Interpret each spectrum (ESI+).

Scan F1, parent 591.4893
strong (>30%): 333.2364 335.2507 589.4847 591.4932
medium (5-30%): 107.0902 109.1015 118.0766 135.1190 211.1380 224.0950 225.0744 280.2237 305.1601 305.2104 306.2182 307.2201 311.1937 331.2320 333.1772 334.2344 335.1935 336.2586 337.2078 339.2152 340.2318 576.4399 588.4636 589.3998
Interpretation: Best ion formula, uncertain: C35H66NaO5+. The selected precursor is its M+2 isotope peak. Observed at 582 s.

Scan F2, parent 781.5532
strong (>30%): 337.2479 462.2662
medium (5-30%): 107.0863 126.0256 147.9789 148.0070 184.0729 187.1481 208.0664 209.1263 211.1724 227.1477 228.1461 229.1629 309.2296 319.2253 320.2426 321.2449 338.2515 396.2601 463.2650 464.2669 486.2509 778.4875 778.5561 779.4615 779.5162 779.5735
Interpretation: Best ion formula, uncertain: C44H79NO8P+. The selected precursor is its M+1 isotope peak. Observed at 610 s.

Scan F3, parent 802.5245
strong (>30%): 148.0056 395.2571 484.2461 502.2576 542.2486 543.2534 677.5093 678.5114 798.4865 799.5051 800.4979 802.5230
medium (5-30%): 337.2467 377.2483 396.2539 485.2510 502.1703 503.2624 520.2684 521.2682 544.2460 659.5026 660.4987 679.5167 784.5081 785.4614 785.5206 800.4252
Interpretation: Likely formula C44H77NO8S ([M+Na]+, ion C44H77NNaO8S+). Observed at 615 s.
Chance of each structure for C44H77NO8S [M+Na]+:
- CCCCCCCCC=CCCCCCCCC(=O)OC1CCC2(C)C(C1)CC(O)C1C2CC(O)C2(C)C(C(C)CCC(=O)NCCS(=O)(=O)O)CCC12 (in silico) 0.22
- other 0.78
Fragment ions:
- 148.0056: C4H6NO3S+
- 337.2467: C22H34NaO+
- 484.2461: C26H39NNaO4S+
- 502.2576: C26H41NNaO5S+
- 784.5081: C44H75NNaO7S+ (H2O lost)
- 802.5230: C44H77NNaO8S+ (precursor)

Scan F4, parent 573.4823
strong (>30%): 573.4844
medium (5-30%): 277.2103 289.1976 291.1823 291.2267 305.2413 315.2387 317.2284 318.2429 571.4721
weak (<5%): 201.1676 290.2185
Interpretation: Best ion formula, uncertain: C35H66NaO4+. This scan alone may not settle the call. Observed at 625 s.

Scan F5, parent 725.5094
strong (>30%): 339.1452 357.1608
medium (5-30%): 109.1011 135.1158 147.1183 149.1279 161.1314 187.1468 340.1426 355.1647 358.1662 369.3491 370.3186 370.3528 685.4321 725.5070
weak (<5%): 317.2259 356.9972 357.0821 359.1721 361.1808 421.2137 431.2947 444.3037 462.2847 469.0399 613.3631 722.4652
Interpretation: Best ion formula, uncertain: C41H74O8P+. This ion alone may not settle the call. Observed at 660 s.
Fragment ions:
- 109.1011: C8H13+
- 135.1158: C10H15+
- 161.1314: C12H17+
- 187.1468: C14H19+
- 355.1647: C18H28O5P+
- 361.1808: C24H25O3+
- 369.3491: C27H45+
- 431.2947: C23H44O5P+
- 725.5070: C41H74O8P+ (precursor)

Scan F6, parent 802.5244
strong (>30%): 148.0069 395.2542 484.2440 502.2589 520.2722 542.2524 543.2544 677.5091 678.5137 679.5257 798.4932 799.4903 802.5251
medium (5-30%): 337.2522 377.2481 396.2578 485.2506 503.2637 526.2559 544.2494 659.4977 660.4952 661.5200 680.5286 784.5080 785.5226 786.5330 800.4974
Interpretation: Likely formula C44H77NO8S ([M+Na]+, ion C44H77NNaO8S+). Observed at 730 s.
Chance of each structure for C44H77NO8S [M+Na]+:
- CCCCCCCCC=CCCCCCCCC(=O)OC1CCC2(C)C(C1)CC(O)C1C2CC(O)C2(C)C(C(C)CCC(=O)NCCS(=O)(=O)O)CCC12 (in silico) 0.22
- other 0.78
Fragment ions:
- 148.0069: C4H6NO3S+
- 502.2589: C26H41NNaO5S+
- 784.5080: C44H75NNaO7S+ (H2O lost)
- 802.5251: C44H77NNaO8S+ (precursor)

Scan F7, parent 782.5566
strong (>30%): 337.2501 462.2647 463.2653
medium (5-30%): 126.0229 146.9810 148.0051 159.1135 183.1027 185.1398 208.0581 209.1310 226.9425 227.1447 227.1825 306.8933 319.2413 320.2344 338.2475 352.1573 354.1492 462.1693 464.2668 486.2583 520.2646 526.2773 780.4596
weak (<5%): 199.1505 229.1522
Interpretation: Likely formula C42H82NO8P ([M+Na]+, ion C42H82NNaO8P+). This scan alone may not settle the call. Observed at 740 s.
Fragment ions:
- 146.9810: C2H5NaO4P+
- 183.1027: C10H15O3+
- 227.1447: C16H19O+
- 462.2647: C22H41NO7P+
- 486.2583: C22H42NNaO7P+

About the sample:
Source given for the study: animalia
Acquired on: maXis
Preparation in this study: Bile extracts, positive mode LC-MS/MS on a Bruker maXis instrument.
Material: bile
Method: positive mode LC-MS/MS, maXis
Study: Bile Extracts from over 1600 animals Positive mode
